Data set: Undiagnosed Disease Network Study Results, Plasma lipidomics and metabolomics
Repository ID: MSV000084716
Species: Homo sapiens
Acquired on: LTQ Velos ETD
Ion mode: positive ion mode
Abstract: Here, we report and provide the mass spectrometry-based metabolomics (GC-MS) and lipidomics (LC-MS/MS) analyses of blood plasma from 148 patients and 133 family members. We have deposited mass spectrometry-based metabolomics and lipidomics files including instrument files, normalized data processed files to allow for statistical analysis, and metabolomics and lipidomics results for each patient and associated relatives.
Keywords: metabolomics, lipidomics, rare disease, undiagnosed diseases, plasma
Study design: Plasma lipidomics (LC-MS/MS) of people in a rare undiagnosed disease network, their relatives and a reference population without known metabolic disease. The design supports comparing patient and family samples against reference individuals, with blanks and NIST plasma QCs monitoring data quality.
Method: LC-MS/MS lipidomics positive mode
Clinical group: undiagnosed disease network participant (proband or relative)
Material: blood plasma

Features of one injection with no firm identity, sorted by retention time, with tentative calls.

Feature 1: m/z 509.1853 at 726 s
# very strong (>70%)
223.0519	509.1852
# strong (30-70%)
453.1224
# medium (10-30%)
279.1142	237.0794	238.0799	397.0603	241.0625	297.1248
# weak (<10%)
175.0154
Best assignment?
Reads as metal adduct ion. (p = 0.66)

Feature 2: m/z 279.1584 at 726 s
# very strong (>70%)
149.0233 [C8H5O3+]	223.0519
# weak (<10%)
215.1431 [C15H19O+ (CH2O2 + H2O lost)]	205.0413	227.0824	279.1614 [precursor]	159.0810 [C11H11O+]	197.1326
Best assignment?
[M+H]+ of C16H22O4; a weak lead is Dibutyl phthalate, CCCCOC(=O)c1ccccc1C(=O)OCCCC or something close to it. (p = 0.60).
Ranked candidates for C16H22O4 [M+H]+: Dibutyl phthalate, CCCCOC(=O)c1ccccc1C(=O)OCCCC 60% | Diisobutyl phthalate, CC(C)COC(=O)c1ccccc1C(=O)OCC(C)C 9% | Octyl hydrogen phthalate, CCCCCCCCOC(=O)c1ccccc1C(=O)O 4% | not listed 27%

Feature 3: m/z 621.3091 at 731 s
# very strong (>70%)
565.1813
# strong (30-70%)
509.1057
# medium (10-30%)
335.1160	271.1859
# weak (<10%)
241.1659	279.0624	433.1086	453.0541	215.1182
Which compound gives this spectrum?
The ion is C33H51O7P2+. This scan alone may not settle the call. Much of the strong signal is not assigned to this ion.

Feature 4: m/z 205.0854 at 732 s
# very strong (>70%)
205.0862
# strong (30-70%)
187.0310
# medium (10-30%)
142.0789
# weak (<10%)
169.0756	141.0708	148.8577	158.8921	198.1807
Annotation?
Tentative composition C12H13O3+. This scan alone may not settle the call.

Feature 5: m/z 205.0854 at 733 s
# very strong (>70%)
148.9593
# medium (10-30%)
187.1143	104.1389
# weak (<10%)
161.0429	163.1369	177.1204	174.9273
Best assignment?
Tentative composition C12H13O3+. This scan alone may not settle the call. Much of the strong signal is not assigned to this ion.

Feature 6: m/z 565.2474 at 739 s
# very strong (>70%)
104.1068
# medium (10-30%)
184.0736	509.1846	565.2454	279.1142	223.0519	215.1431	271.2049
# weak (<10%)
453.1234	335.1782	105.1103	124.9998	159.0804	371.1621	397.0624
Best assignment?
Precursor loses C4H8 to 509.1846. Small ions: 104.1068 C5H14NO+.

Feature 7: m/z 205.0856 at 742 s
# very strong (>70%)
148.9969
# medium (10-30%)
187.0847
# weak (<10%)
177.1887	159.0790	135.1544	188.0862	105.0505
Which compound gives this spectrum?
Tentative composition C12H13O3+. This scan alone may not settle the call. Much of the strong signal is not assigned to this ion.

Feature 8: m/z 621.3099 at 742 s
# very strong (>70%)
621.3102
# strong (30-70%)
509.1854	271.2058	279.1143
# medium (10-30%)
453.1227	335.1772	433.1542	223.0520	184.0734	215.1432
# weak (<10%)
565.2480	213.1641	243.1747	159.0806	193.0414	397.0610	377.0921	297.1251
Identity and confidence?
Precursor loses C4H8 to 565.2480. Candidate ion formulas, none certain: C33H51O7P2+ (score 0.17, explains 100%).

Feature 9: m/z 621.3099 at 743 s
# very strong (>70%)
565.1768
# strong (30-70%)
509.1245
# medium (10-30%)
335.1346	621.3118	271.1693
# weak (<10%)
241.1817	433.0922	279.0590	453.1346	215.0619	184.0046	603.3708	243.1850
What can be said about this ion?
The ion is C33H51O7P2+. This scan alone may not settle the call. Much of the strong signal is not assigned to this ion.

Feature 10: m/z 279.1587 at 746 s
# very strong (>70%)
149.0233 [C8H5O3+]
# weak (<10%)
279.1564 [precursor]
What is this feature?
C16H23O4+; most likely C16H22O4 as [M+H]+. No structure assigned. Class: Benzene and substituted derivatives. (p = 0.77).
Ranked candidates for C16H22O4 [M+H]+: Dibutyl phthalate, CCCCOC(=O)c1ccccc1C(=O)OCCCC 27% | Diisobutyl phthalate, CC(C)COC(=O)c1ccccc1C(=O)OCC(C)C 7% | Octyl hydrogen phthalate, CCCCCCCCOC(=O)c1ccccc1C(=O)O 6% | not listed 60%

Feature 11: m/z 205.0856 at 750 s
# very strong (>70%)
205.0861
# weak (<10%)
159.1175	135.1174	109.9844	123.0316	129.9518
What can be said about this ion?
Tentative composition C12H13O3+. This scan alone may not settle the call.

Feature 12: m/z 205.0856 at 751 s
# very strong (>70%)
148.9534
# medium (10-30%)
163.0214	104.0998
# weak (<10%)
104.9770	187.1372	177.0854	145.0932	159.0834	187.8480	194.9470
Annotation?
The ion is C12H13O3+. This scan alone may not settle the call. Much of the strong signal is not assigned to this ion.

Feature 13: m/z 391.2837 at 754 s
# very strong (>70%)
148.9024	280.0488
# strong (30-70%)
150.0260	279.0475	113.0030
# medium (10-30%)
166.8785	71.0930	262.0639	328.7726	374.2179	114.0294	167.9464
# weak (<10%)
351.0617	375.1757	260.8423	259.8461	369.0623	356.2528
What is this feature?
The ion is C24H39O4+. This scan alone may not settle the call. Much of the strong signal is not assigned to this ion.

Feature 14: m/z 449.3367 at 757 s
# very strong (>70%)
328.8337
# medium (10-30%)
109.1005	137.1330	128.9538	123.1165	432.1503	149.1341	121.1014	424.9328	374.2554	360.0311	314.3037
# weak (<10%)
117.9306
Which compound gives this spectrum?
Tentative composition C26H45N2O4+. This scan alone may not settle the call.

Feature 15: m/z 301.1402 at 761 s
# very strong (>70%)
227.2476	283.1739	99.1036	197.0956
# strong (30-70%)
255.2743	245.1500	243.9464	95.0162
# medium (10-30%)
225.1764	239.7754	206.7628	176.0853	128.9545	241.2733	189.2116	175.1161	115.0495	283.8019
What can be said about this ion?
Tentative composition C16H22NaO4+. This scan alone may not settle the call.

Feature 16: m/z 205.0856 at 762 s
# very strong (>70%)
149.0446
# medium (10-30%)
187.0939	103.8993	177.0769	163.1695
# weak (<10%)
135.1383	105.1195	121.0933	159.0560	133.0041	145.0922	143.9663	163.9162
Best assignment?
Tentative composition C12H13O3+. This scan alone may not settle the call. Much of the strong signal is not assigned to this ion.

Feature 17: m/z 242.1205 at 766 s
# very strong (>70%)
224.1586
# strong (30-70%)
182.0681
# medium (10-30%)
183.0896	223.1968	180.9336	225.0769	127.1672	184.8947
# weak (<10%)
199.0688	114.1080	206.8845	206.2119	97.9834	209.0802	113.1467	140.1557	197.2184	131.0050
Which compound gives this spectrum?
Tentative composition C12H20NO2S+. This scan alone may not settle the call. Much of the strong signal is not assigned to this ion.

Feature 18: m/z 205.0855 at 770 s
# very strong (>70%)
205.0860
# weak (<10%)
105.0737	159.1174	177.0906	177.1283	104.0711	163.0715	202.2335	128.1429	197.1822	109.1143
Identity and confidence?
Tentative composition C12H13O3+. This scan alone may not settle the call.

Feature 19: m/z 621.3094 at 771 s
# very strong (>70%)
621.3099 [precursor]
# medium (10-30%)
117.0100	565.2479 [C29H43O7P2+ (C4H8 lost)]	509.1853 [C25H35O7P2+]	377.0914 [C15H23O7P2+]
# weak (<10%)
535.2374 [C28H41O6P2+ (C5H10O lost)]	363.1719 [C20H28O4P+]	479.1748 [C24H33O6P2+]	453.1228 [C21H27O7P2+]	591.3007 [C32H49O6P2+ (CH2O lost)]	321.0289 [C11H15O7P2+]	433.1544 [C19H31O7P2+]	271.2057 [C19H27O+]	307.1094 [C16H20O4P+]	147.1169 [C11H15+]	279.1146 [C15H20O3P+]	147.0207 [C5H8O3P+]	223.0520 [C11H12O3P+]
Which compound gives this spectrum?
C33H51O7P2+; most likely C33H50O7P2 as [M+H]+. No structure assigned. This scan alone may not settle the call. (p = 0.89).
Ranked candidates for C33H50O7P2 [M+H]+: CC(C)(C)c1ccc(OP2OCC3(CO2)COP(=O)(Oc2ccc(C(C)(C)C)cc2C(C)(C)C)OC3)c(C(C)(C)C)c1 29% | CC(C)(C)c1ccc(OP2(=O)OCC3(CO2)COP(=O)(c2ccc(C(C)(C)C)cc2C(C)(C)C)OC3)c(C(C)(C)C)c1 (in silico) 3% | not listed 68%

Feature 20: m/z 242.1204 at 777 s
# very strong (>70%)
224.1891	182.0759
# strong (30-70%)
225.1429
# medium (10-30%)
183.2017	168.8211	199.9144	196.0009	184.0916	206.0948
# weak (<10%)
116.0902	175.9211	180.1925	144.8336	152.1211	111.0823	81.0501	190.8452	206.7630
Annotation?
Tentative composition C12H20NO2S+. This scan alone may not settle the call. Much of the strong signal is not assigned to this ion.

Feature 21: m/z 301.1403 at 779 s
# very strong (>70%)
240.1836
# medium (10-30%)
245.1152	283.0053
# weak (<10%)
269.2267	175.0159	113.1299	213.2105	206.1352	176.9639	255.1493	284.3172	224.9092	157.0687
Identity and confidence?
Tentative composition C16H22NaO4+.

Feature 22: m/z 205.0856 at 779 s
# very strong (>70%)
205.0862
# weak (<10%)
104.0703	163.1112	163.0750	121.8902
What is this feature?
Tentative composition C12H13O3+.

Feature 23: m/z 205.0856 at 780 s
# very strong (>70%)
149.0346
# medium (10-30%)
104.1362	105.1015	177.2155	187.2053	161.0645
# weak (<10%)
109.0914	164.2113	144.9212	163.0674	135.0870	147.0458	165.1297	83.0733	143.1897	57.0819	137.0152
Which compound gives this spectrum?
Tentative composition C12H13O3+. This scan alone may not settle the call. Much of the strong signal is not assigned to this ion.

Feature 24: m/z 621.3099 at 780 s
# very strong (>70%)
621.3097 [precursor]
# medium (10-30%)
509.1853 [C25H35O7P2+]	117.0100	565.2480 [C29H43O7P2+ (C4H8 lost)]	377.0912 [C15H23O7P2+]
# weak (<10%)
535.2371 [C28H41O6P2+ (C5H10O lost)]	453.1226 [C21H27O7P2+]	279.1142 [C15H20O3P+]	271.2058 [C19H27O+]	433.1540 [C19H31O7P2+]	363.1717 [C20H28O4P+]	479.1750 [C24H33O6P2+]	591.3006 [C32H49O6P2+ (CH2O lost)]	335.1775 [C19H28O3P+]	223.0518 [C11H12O3P+]	321.0286 [C11H15O7P2+]	215.1433 [C15H19O+]	307.1095 [C16H20O4P+]
What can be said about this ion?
[M+H]+ of C33H50O7P2; best candidate, uncertain: CC(C)(C)c1ccc(OP2OCC3(CO2)COP(=O)(Oc2ccc(C(C)(C)C)cc2C(C)(C)C)OC3)c(C(C)(C)C)c1. (p = 0.55).
Ranked candidates for C33H50O7P2 [M+H]+: CC(C)(C)c1ccc(OP2OCC3(CO2)COP(=O)(Oc2ccc(C(C)(C)C)cc2C(C)(C)C)OC3)c(C(C)(C)C)c1 55% | not listed 45%

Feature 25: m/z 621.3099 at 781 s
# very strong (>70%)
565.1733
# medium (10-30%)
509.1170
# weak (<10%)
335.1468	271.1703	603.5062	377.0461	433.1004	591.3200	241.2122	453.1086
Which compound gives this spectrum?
The ion is C33H51O7P2+. This scan alone may not settle the call. Much of the strong signal is not assigned to this ion.
